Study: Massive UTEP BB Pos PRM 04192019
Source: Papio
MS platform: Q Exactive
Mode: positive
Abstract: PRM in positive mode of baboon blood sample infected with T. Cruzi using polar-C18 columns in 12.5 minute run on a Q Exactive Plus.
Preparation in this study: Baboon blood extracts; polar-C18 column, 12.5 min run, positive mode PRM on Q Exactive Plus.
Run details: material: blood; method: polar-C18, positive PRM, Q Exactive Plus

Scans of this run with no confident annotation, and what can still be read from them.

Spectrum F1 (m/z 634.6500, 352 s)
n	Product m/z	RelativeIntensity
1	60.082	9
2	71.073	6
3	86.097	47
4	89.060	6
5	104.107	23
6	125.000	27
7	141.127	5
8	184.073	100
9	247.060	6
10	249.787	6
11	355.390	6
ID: Fragments with one fitting formula: 104.107 C5H14NO+, 89.060 C4H9O2+, 86.097 C5H12N+, 60.082 C3H10N+. Commonly read as 104.107 (choline), though other structures fit.

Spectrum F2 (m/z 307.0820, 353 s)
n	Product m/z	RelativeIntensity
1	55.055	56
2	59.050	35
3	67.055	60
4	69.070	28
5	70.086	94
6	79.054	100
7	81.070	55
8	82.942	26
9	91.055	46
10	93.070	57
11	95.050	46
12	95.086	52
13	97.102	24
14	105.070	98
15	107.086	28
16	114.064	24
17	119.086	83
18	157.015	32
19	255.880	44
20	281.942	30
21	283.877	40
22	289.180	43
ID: Best ion formula, uncertain: C16H11N4O3+. This spectrum alone may not be enough to confirm it.

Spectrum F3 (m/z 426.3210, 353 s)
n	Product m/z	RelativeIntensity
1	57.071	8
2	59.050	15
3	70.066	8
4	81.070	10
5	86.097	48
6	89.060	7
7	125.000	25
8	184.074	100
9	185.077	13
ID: Fragments with one fitting formula: 89.060 C4H9O2+, 86.097 C5H12N+, 81.070 C6H9+, 70.066 C4H8N+, 59.050 C3H7O+, 57.071 C4H9+.

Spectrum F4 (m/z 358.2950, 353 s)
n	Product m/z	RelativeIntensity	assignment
1	57.071	9	C4H9+
2	67.055	9	C5H7+
3	69.071	10	C5H9+
4	79.055	14	C6H7+
5	81.070	24	C6H9+
6	85.029	100	C4H5O2+
7	86.097	11	C5H12N+
8	91.055	9	C7H7+
9	95.086	15	C7H11+
10	109.101	10	C8H13+
11	131.974	27
12	137.045	15
13	154.037	6
14	159.969	8
15	184.073	29
16	205.146	8
17	289.095	9
18	341.208	15
19	342.196	35
20	358.296	40	precursor
ID: Best ion formula, uncertain: C20H40NO4+.

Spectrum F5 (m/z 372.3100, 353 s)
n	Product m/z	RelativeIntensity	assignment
1	55.055	22	C4H7+
2	57.071	18	C4H9+
3	67.055	7	C5H7+
4	69.070	9	C5H9+
5	71.086	7	C5H11+
6	72.045	8	C3H6NO+
7	81.070	28	C6H9+
8	85.029	17	C4H5O2+
9	86.097	21	C5H12N+
10	93.070	19	C7H9+
11	95.086	10	C7H11+
12	105.070	10	C8H9+
13	107.086	8	C8H11+
14	133.101	10	C10H13+
15	175.015	10
16	184.073	19
17	268.263	28	C17H34NO+ loss of C4H8O3
18	269.266	100
19	280.235	20
20	317.112	10
21	354.274	12
22	355.212	9
ID: Best ion formula, uncertain: C21H42NO4+. Class: Fatty Acyls. A better scan would help confirm this.

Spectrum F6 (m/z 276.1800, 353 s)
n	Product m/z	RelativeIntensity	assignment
1	71.086	14	C5H11+
2	71.951	13
3	79.055	20	C6H7+ loss of C7H19NO5
4	91.055	19	C7H7+ loss of C6H19NO5
5	112.933	14
6	121.101	20	C9H13+ loss of C4H13NO5
7	133.065	100	C9H9O+ loss of C4H17NO4
ID: Best ion formula, uncertain: C13H26NO5+. A better scan would help confirm this.

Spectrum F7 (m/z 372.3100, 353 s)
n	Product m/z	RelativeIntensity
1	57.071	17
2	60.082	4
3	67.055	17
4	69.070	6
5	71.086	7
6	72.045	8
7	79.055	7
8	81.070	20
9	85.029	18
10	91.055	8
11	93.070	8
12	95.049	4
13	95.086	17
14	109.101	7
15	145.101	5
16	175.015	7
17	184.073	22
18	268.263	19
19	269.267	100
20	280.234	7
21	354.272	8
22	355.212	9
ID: Ion formula C21H42NO4+; adduct and structure open. A better scan would help confirm this.

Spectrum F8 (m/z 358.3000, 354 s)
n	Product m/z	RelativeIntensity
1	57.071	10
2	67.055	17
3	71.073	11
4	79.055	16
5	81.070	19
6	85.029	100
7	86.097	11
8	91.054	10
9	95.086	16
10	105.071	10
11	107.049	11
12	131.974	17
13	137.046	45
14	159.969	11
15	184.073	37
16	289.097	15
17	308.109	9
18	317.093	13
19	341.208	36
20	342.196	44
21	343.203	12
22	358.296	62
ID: Fragments with one fitting formula: 105.071 C8H9+, 95.086 C7H11+, 86.097 C5H12N+, 85.029 C4H5O2+, 81.070 C6H9+, 79.055 C6H7+, 67.055 C5H7+, 57.071 C4H9+.

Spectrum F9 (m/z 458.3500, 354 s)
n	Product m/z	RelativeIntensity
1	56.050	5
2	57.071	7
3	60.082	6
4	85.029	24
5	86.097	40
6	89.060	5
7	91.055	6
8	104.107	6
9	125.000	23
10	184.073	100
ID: Fragments with one fitting formula: 104.107 C5H14NO+, 91.055 C7H7+, 86.097 C5H12N+, 85.029 C4H5O2+, 60.082 C3H10N+, 57.071 C4H9+, 56.050 C3H6N+. Commonly read as 85.029 (the acylcarnitine marker), though other structures fit.

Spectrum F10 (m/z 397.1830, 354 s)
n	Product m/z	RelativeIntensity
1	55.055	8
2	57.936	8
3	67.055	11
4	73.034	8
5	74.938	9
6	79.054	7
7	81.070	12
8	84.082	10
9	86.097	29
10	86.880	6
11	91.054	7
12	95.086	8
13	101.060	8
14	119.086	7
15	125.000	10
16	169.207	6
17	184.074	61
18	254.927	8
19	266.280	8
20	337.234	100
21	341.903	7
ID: Fragments with one fitting formula: 119.086 C9H11+, 95.086 C7H11+, 91.054 C7H7+, 86.097 C5H12N+, 84.082 C5H10N+, 81.070 C6H9+, 79.054 C6H7+, 67.055 C5H7+, 55.055 C4H7+.

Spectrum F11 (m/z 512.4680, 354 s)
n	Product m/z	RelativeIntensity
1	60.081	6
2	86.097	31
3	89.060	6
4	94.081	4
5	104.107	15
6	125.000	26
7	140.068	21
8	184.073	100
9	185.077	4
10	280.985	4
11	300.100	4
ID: Fragments with one fitting formula: 104.107 C5H14NO+, 89.060 C4H9O2+, 86.097 C5H12N+, 60.081 C3H10N+. Commonly read as 104.107 (choline), though other structures fit.

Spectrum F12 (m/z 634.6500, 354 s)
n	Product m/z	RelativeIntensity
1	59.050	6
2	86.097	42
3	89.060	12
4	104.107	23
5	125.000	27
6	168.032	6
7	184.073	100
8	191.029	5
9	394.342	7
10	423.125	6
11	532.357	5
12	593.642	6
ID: Fragments with one fitting formula: 104.107 C5H14NO+, 89.060 C4H9O2+, 86.097 C5H12N+, 59.050 C3H7O+. Commonly read as 104.107 (choline), though other structures fit.

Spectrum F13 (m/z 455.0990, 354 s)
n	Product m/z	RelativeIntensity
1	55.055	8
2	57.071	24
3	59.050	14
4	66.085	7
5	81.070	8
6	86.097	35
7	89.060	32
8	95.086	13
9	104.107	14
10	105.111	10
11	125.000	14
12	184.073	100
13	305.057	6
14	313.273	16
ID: Fragments with one fitting formula: 104.107 C5H14NO+, 95.086 C7H11+, 89.060 C4H9O2+, 86.097 C5H12N+, 81.070 C6H9+, 59.050 C3H7O+, 57.071 C4H9+, 55.055 C4H7+. Commonly read as 89.060 (polyethylene glycol unit), though other structures fit.

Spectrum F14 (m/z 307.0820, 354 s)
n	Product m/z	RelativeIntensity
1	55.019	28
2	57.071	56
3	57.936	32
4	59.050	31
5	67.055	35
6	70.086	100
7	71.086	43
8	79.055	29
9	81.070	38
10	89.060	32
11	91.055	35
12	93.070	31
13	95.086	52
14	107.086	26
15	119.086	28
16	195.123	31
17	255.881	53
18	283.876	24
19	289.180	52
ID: Fragments with one fitting formula: 119.086 C9H11+, 107.086 C8H11+, 95.086 C7H11+, 93.070 C7H9+, 91.055 C7H7+, 89.060 C4H9O2+, 81.070 C6H9+, 79.055 C6H7+, 71.086 C5H11+, 67.055 C5H7+, 59.050 C3H7O+, 57.071 C4H9+, 55.019 C3H3O+. Commonly read as 91.055 (benzyl or tropylium), 89.060 (polyethylene glycol unit), though other structures fit.

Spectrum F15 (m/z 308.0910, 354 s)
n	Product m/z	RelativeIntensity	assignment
1	70.042	100
2	81.070	31	C6H9+
3	95.086	28	C7H11+
ID: Best ion formula, uncertain: C16H15NNaO4+. Another ion of the same compound would help confirm this.

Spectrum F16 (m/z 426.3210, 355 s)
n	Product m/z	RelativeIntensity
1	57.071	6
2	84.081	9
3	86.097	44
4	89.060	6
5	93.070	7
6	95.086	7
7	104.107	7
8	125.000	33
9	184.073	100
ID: Fragments with one fitting formula: 104.107 C5H14NO+, 95.086 C7H11+, 89.060 C4H9O2+, 86.097 C5H12N+, 84.081 C5H10N+, 57.071 C4H9+.

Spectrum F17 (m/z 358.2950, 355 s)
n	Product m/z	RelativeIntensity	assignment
1	67.055	48	C5H7+
2	69.071	15	C5H9+
3	79.055	23	C6H7+
4	81.070	59	C6H9+
5	83.086	12	C6H11+
6	85.029	82	C4H5O2+
7	91.055	22	C7H7+
8	93.070	17	C7H9+
9	95.086	56	C7H11+
10	96.089	15
11	105.070	15	C8H9+
12	109.101	13	C8H13+
13	119.086	13	C9H11+
14	121.101	17	C9H13+
15	137.046	60
16	138.049	11
17	147.117	17	C11H15+
18	184.074	18
19	228.939	11
20	262.188	12
21	341.207	100
22	342.197	60
ID: Best ion formula, uncertain: C20H40NO4+. A better scan would help confirm this.

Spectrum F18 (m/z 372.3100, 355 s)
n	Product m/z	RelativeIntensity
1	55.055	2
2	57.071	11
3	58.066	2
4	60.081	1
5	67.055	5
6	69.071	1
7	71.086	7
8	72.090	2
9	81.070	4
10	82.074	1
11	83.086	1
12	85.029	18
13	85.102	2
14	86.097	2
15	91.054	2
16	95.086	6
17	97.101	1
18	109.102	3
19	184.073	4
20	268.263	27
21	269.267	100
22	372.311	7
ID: Best ion formula, uncertain: C21H42NO4+. A better scan would help confirm this.

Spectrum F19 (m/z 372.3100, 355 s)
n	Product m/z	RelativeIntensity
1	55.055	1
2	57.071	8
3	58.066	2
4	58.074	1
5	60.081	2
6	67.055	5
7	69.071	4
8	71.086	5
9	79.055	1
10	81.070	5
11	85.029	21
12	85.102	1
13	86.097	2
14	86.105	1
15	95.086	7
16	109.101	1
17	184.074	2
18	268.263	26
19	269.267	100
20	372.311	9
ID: Best ion formula, uncertain: C21H42NO4+. A better scan would help confirm this.

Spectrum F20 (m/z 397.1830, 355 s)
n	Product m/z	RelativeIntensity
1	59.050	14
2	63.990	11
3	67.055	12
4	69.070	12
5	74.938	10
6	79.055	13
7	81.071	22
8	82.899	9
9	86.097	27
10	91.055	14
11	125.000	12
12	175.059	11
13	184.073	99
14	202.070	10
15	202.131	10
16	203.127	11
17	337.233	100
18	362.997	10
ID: Fragments with one fitting formula: 91.055 C7H7+, 86.097 C5H12N+, 81.071 C6H9+, 79.055 C6H7+, 69.070 C5H9+, 67.055 C5H7+, 59.050 C3H7O+.

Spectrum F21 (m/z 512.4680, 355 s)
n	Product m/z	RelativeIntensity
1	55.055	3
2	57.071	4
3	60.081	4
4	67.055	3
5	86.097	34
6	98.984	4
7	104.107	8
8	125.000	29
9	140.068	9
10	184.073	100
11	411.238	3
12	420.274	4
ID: Fragments with one fitting formula: 104.107 C5H14NO+, 86.097 C5H12N+.

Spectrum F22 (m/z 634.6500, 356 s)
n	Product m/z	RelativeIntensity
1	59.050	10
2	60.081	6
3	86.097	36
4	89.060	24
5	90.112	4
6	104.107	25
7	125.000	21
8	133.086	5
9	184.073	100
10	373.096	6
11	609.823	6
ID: Fragments with one fitting formula: 104.107 C5H14NO+, 89.060 C4H9O2+, 86.097 C5H12N+, 60.081 C3H10N+, 59.050 C3H7O+. Commonly read as 104.107 (choline), 89.060 (polyethylene glycol unit), though other structures fit.
